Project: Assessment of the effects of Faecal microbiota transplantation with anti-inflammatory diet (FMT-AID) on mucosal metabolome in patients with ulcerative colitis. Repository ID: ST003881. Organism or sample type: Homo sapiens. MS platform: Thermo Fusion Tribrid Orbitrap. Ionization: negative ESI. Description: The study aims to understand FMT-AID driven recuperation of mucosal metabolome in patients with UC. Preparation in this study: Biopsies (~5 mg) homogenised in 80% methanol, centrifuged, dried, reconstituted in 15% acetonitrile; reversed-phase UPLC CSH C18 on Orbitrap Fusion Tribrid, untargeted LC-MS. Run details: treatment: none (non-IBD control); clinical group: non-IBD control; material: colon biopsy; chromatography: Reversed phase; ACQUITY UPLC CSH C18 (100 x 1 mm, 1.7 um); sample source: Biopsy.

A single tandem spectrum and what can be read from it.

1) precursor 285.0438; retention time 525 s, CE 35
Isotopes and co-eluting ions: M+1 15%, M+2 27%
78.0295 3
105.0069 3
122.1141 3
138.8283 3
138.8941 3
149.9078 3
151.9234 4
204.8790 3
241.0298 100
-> [M-H]- of C15H11ClN2O2; best candidate, uncertain: Oxazepam, O=C1Nc2ccc(Cl)cc2C(c2ccccc2)=NC1O.
Structure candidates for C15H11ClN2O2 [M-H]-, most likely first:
  Oxazepam, O=C1Nc2ccc(Cl)cc2C(c2ccccc2)=NC1O, p=0.61
  demoxepam, O=C1C[N+]([O-])=C(c2ccccc2)c2cc(Cl)ccc2N1, p=0.05
  none of these, p=0.34
Peak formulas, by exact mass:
  m/z 241.0298 C14H8ClNO-•
